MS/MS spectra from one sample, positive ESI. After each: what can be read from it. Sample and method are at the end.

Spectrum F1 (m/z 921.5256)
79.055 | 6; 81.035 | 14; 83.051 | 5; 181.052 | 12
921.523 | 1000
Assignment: Tentative composition C40H82NaO21+. This ion alone may not settle the call. Retention 2.9 min.

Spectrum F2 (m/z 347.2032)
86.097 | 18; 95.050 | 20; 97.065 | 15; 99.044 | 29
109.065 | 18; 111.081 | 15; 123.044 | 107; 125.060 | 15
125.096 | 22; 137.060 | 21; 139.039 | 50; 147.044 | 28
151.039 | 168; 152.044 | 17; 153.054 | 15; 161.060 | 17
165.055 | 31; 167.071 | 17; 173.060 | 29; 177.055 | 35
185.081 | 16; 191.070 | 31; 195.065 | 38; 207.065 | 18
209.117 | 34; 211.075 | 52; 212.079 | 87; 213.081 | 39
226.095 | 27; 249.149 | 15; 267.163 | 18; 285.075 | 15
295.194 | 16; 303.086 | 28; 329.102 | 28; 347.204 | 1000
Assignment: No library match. No confident formula. By mass alone: 139.039 C7H7O3+, 125.060 C7H9O2+, 123.044 C7H7O2+, 111.081 C7H11O+, 109.065 C7H9O+, 99.044 C5H7O2+, 97.065 C6H9O+, 95.050 C6H7O+, 86.097 C5H12N+. Retention 2.4 min.

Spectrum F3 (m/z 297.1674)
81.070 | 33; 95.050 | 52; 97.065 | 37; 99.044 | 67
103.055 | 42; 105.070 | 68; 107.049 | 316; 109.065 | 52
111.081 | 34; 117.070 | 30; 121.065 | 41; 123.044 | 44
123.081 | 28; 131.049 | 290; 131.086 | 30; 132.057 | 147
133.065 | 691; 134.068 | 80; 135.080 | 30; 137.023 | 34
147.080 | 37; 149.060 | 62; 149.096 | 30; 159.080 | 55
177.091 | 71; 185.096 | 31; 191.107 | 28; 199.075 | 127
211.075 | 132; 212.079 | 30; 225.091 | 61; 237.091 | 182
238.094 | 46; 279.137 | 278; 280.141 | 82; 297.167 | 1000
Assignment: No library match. No confident formula. By mass alone: 105.070 C8H9+, 103.055 C8H7+, 99.044 C5H7O2+, 97.065 C6H9O+, 95.050 C6H7O+. Retention 2.3 min.

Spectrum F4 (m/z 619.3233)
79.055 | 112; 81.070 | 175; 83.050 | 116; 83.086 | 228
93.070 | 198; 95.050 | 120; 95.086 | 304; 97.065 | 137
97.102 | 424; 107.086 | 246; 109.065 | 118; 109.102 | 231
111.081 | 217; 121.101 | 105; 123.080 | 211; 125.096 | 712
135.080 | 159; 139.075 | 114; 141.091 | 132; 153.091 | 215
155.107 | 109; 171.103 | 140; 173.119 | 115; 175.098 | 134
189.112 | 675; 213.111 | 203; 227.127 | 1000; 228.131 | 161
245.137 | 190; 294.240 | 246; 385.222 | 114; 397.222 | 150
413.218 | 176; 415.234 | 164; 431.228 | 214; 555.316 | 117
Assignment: Tentative composition C32H47N2O10+. This spectrum alone may not be enough to confirm it. Retention 4.6 min.
Ranked candidates for C16H23NO5 [2M+H]+: 0.27 COC(=O)C1(C(O)C2C=CCCC2)NC(=O)C2CCOC21C | 0.03 CN1C(=O)C(CCO)C2(C)OC(=O)C12C(O)C1C=CCCC1 | 0.70 not listed
Peak formulas, by exact mass: 79.055: C6H7+ | 81.070: C6H9+ | 83.050: C5H7O+ | 83.086: C6H11+ | 93.070: C7H9+ | 95.050: C6H7O+ | 95.086: C7H11+ | 97.065: C6H9O+ | 97.102: C7H13+ | 107.086: C8H11+ | 109.065: C7H9O+ | 109.102: C8H13+ | 111.081: C7H11O+ | 121.101: C9H13+ | 139.075: C8H11O2+ | 141.091: C8H13O2+ | 153.091: C9H13O2+ | 155.107: C9H15O2+ | 171.103: C9H15O3+ | 189.112: C9H17O4+ | 213.111: C11H17O4+ | 227.127: C12H19O4+ | 385.222: C20H33O7+ | 397.222: C21H33O7+ | 413.218: C21H33O8+ | 415.234: C21H35O8+ | 431.228: C21H35O9+

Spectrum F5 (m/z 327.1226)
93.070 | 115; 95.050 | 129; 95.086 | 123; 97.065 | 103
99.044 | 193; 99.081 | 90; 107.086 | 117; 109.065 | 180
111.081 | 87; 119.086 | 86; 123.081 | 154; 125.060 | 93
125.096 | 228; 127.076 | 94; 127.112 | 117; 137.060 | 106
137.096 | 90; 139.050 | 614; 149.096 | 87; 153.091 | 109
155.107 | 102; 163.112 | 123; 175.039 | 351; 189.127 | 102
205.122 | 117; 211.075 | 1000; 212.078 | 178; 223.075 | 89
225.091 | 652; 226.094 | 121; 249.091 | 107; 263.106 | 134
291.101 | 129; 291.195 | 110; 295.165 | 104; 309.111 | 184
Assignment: Likely formula C19H18O5 ([M+H]+, ion C19H19O5+). Retention 2.5 min.
Ranked candidates for C19H18O5 [M+H]+: 0.11 O=C1CCc2ccc(O)c(c2)-c2cc(ccc2O)CCC(=O)C1O | 0.89 not listed
Peak formulas, by exact mass: 93.070: C7H9+ | 95.050: C6H7O+ | 95.086: C7H11+ | 97.065: C6H9O+ | 99.044: C5H7O2+ | 99.081: C6H11O+ | 107.086: C8H11+ | 109.065: C7H9O+ | 111.081: C7H11O+ | 119.086: C9H11+ | 125.060: C7H9O2+ | 127.076: C7H11O2+ | 137.060: C8H9O2+ | 137.096: C9H13O+ | 149.096: C10H13O+ | 153.091: C9H13O2+ | 163.112: C11H15O+ | 175.039: C10H7O3+ | 211.075: C14H11O2+ | 223.075: C15H11O2+ | 225.091: C15H13O2+ | 249.091: C17H13O2+ (C2H6O3 lost) | 263.106: C18H15O2+ (CH2O2 + H2O lost) | 291.101: C19H15O3+ (2 H2O lost)

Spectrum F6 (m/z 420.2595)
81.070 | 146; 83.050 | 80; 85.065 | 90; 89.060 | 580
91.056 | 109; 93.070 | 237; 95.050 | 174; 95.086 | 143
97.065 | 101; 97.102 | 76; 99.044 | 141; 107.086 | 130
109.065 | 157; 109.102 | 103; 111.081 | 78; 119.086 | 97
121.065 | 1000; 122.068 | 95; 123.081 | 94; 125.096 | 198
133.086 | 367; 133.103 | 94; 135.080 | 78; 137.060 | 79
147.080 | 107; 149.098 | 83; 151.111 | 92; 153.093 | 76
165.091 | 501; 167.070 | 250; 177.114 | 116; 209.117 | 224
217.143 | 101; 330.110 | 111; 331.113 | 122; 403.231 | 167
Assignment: [M+NH4]+ of C20H34O8, probably OCCOCCOCCOCCOCCOCCOCCOc1ccccc1. Class: Phenol ethers. Retention 3.5 min.
Ranked candidates for C20H34O8 [M+NH4]+: 0.71 OCCOCCOCCOCCOCCOCCOCCOc1ccccc1 | 0.29 not listed
Peak formulas, by exact mass: 81.070: C6H9+ | 83.050: C5H7O+ | 85.065: C5H9O+ | 89.060: C4H9O2+ (*CCOCCO) | 93.070: C7H9+ | 95.050: C6H7O+ (*Oc1ccccc1) | 95.086: C7H11+ | 97.065: C6H9O+ | 97.102: C7H13+ | 99.044: C5H7O2+ | 107.086: C8H11+ | 109.065: C7H9O+ (*COc1ccccc1) | 109.102: C8H13+ | 111.081: C7H11O+ | 119.086: C9H11+ | 121.065: C8H9O+ (*CCOc1ccccc1) | 133.086: C6H13O3+ (*CCOCCOCCO) | 137.060: C8H9O2+ (*OCCOc1ccccc1) | 147.080: C10H11O+ | 151.111: C10H15O+ | 165.091: C10H13O2+ (*CCOCCOc1ccccc1) | 167.070: C9H11O3+ | 177.114: C11H15NO+• | 209.117: C12H17O3+ (*CCOCCOCCOc1ccccc1) | 217.143: C11H21O4+

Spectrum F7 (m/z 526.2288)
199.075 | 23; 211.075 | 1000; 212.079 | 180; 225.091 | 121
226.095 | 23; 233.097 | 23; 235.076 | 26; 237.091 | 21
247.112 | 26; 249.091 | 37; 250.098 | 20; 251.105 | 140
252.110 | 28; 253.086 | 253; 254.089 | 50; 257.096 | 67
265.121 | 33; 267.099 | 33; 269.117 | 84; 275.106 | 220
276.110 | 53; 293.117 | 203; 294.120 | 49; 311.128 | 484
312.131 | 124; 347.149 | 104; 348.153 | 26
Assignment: Likely formula C25H32O11 ([M+NH4]+, ion C25H36NO11+). This scan alone may not settle the call. Retention 2.0 min.
Peak formulas, by exact mass: 211.075: C14H11O2+ | 225.091: C15H13O2+ | 253.086: C16H13O3+ | 257.096: C19H13O+ | 269.117: C17H17O3+ | 275.106: C19H15O2+ | 347.149: C19H23O6+

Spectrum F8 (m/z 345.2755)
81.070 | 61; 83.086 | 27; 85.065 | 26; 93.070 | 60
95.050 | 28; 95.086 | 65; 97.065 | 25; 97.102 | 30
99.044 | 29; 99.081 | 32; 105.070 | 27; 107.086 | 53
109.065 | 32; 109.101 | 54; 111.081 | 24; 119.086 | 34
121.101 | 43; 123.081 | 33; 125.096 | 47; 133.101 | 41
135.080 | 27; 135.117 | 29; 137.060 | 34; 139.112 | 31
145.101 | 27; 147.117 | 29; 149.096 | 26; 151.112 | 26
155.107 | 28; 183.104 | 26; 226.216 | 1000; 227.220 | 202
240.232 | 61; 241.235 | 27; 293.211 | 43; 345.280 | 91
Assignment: Likely formula C18H36N2O4 ([M+H]+, ion C18H37N2O4+). This ion alone may not settle the call. Retention 4.2 min.
Peak formulas, by exact mass: 81.070: C6H9+ | 93.070: C7H9+ | 95.086: C7H11+ | 107.086: C8H11+ | 109.101: C8H13+ | 121.101: C9H13+ | 133.101: C10H13+ | 226.216: C14H28NO+ | 240.232: C15H30NO+

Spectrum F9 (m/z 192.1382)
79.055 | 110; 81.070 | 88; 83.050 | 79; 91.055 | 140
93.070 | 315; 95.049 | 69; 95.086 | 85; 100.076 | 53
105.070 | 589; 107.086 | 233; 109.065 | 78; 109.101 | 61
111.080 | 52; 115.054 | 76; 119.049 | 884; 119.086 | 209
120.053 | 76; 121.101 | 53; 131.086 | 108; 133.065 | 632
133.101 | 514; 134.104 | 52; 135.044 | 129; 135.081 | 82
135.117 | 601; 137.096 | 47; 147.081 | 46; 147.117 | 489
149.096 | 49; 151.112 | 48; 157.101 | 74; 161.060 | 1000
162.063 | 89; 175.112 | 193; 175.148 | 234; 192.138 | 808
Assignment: The ion is C12H18NO+. Retention 3.9 min.
Peak formulas, by exact mass: 79.055: C6H7+ | 81.070: C6H9+ | 83.050: C5H7O+ | 91.055: C7H7+ | 93.070: C7H9+ (C5H9NO lost) | 95.049: C6H7O+ (C6H11N lost) | 95.086: C7H11+ (C5H7NO lost) | 100.076: C5H10NO+ (C7H8 lost) | 105.070: C8H9+ (C4H9NO lost) | 107.086: C8H11+ (C4H7NO lost) | 109.065: C7H9O+ (C5H9N lost) | 109.101: C8H13+ (C4H5NO lost) | 111.080: C7H11O+ (C5H7N lost) | 115.054: C9H7+ (C3H11NO lost) | 119.049: C8H7O+ (C4H11N lost) | 119.086: C9H11+ (C3H7NO lost) | 121.101: C9H13+ (C3H5NO lost) | 131.086: C10H11+ (C2H7NO lost) | 133.065: C9H9O+ (C3H9N lost) | 133.101: C10H13+ (C2H5NO lost) | 135.117: C10H15+ (C2H3NO lost) | 137.096: C9H13O+ (C3H5N lost) | 147.081: C10H11O+ (C2H7N lost) | 147.117: C11H15+ (CH3NO lost) | 149.096: C10H13O+ (C2H5N lost) | 151.112: C10H15O+ (C2H3N lost) | 157.101: C12H13+ (H2O + NH3 lost) | 175.112: C12H15O+ (NH3 lost) | 192.138: C12H18NO+ (precursor)

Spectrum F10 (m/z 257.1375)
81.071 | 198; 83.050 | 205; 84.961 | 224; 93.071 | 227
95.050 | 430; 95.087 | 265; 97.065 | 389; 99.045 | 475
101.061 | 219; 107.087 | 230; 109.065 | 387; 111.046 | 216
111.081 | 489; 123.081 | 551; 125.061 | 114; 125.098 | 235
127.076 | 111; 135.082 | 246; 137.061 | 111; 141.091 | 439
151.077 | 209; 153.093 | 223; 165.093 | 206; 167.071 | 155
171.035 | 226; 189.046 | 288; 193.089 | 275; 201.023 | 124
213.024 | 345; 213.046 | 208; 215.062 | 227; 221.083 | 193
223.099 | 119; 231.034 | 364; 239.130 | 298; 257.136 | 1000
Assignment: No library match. Candidate ion formulas, none certain: C13H21O5+ (score 0.60, explains 41%). Top candidate: [M+H]+ of C13H20O5. Assuming C13H21O5+: main product ions: 167.071 C9H11O3+, 141.091 C8H13O2+, 137.061 C8H9O2+, 127.076 C7H11O2+, 111.081 C7H11O+, 109.065 C7H9O+, 99.045 C5H7O2+, 97.065 C6H9O+, 95.050 C6H7O+, 81.071 C6H9+. Retention 1.2 min.

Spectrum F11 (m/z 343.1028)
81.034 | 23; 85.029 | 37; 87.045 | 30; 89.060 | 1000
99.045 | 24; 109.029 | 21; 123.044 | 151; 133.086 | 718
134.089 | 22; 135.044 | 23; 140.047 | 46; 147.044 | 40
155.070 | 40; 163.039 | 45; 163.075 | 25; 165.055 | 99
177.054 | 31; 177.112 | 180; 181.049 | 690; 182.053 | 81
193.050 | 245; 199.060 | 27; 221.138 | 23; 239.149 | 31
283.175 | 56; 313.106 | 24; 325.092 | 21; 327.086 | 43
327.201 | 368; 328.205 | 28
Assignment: The ion is C15H19O9+. This scan alone may not settle the call. Retention 1.8 min.
Ranked candidates for C15H20O10 [M+H-H2O]+: 0.30 COc1cc(C(=O)OCC2OC(O)C(O)C(O)C2O)cc(OC)c1O | 0.16 Benzoic acid + 1O, 2MeO, O-Hex, COc1cc(C(=O)OC2OC(CO)C(O)C(O)C2O)cc(OC)c1O | 0.06 Glucosyringic acid, COc1cc(C(=O)O)cc(OC)c1OC1OC(CO)C(O)C(O)C1O | 0.48 not listed
Peak formulas, by exact mass: 89.060: C4H9O2+ | 123.044: C7H7O2+ | 133.086: C6H13O3+ | 155.070: C8H11O3+ | 163.039: C9H7O3+ | 165.055: C9H9O3+ | 181.049: C9H9O4+ | 193.050: C10H9O4+

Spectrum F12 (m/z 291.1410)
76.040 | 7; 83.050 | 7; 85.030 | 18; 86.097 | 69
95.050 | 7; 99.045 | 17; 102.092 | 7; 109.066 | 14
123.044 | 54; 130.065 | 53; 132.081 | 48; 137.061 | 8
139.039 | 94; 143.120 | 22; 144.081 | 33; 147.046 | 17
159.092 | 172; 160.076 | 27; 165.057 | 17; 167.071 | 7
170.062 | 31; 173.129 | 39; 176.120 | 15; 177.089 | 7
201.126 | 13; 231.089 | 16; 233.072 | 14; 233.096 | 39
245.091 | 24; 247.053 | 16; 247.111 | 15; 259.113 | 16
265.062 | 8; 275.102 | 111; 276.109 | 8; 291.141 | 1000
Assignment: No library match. No confident formula. By mass alone: 173.129 C8H17N2O2+, 132.081 C9H10N+, 123.044 C7H7O2+, 86.097 C5H12N+. Possible markers: 86.097 (leucine or isoleucine immonium). Retention 0.7 min.

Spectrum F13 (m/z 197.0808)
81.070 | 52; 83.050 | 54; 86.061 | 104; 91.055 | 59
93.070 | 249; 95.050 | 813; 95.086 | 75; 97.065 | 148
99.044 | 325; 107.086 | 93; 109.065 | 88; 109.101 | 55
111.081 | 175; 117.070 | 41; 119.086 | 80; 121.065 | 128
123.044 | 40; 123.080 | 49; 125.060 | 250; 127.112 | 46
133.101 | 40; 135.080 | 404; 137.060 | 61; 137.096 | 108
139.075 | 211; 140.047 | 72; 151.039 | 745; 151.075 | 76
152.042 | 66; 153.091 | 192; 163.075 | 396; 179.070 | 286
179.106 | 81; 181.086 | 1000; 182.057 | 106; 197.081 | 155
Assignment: The ion is C10H13O4+. Retention 1.9 min.
Peak formulas, by exact mass: 81.070: C6H9+ | 83.050: C5H7O+ | 91.055: C7H7+ | 93.070: C7H9+ | 95.050: C6H7O+ | 95.086: C7H11+ | 97.065: C6H9O+ | 99.044: C5H7O2+ (C5H6O2 lost) | 107.086: C8H11+ (C2H2O4 lost) | 109.065: C7H9O+ (C3H4O3 lost) | 109.101: C8H13+ (C2O4 lost) | 111.081: C7H11O+ (C3H2O3 lost) | 117.070: C9H9+ (CH4O4 lost) | 119.086: C9H11+ (CH2O4 lost) | 121.065: C8H9O+ (C2H4O3 lost) | 125.060: C7H9O2+ (C3H4O2 lost) | 137.060: C8H9O2+ (C2H4O2 lost) | 139.075: C8H11O2+ (C2H2O2 lost) | 151.039: C8H7O3+ (C2H6O lost) | 151.075: C9H11O2+ (CH2O2 lost) | 153.091: C9H13O2+ (CO2 lost) | 179.070: C10H11O3+ (H2O lost) | 182.057: C9H10O4+• | 197.081: C10H13O4+ (precursor)

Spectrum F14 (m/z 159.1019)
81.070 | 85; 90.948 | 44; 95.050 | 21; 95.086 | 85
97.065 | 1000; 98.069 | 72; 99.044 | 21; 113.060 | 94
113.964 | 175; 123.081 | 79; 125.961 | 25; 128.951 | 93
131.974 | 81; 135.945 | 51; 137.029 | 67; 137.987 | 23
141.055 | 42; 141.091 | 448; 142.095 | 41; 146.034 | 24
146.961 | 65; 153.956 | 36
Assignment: Likely formula C8H14O3 ([M+H]+, ion C8H15O3+). This scan alone may not settle the call. Retention 0.7 min.
Peak formulas, by exact mass: 81.070: C6H9+ (C2H6O3 lost) | 95.086: C7H11+ (CH2O2 + H2O lost) | 97.065: C6H9O+ (C2H6O2 lost) | 113.060: C6H9O2+ (C2H6O lost) | 141.091: C8H13O2+ (H2O lost)

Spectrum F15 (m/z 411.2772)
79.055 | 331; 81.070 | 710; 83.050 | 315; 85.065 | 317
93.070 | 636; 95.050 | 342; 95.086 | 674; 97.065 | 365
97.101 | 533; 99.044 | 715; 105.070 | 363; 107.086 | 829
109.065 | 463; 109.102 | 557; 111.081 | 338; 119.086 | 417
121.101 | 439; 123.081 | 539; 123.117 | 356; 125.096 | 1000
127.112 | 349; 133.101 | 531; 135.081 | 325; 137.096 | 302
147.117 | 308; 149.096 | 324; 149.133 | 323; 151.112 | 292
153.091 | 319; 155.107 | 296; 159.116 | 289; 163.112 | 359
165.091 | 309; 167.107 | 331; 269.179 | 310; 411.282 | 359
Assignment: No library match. Candidate ion formulas, none certain: C20H43O6S+ (score 0.08, explains 100%). By mass alone: 163.112 C11H15O+, 159.116 C12H15+, 155.107 C9H15O2+, 151.112 C10H15O+, 149.133 C11H17+, 149.096 C10H13O+, 147.117 C11H15+, 137.096 C9H13O+, 133.101 C10H13+, 127.112 C8H15O+, 123.117 C9H15+, 121.101 C9H13+, 119.086 C9H11+, 111.081 C7H11O+, 109.102 C8H13+, 109.065 C7H9O+, 107.086 C8H11+, 105.070 C8H9+, 99.044 C5H7O2+, 97.101 C7H13+, 97.065 C6H9O+, 95.086 C7H11+, 95.050 C6H7O+, 93.070 C7H9+, 85.065 C5H9O+, 83.050 C5H7O+, 81.070 C6H9+, 79.055 C6H7+. Retention 4.3 min.

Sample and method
Organism or sample type: Homo sapiens
Mass spectrometer: Q Exactive
Preparation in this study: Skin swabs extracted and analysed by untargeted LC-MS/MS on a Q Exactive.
Sample metadata: material: skin swab
Dataset: MS Person Group 2
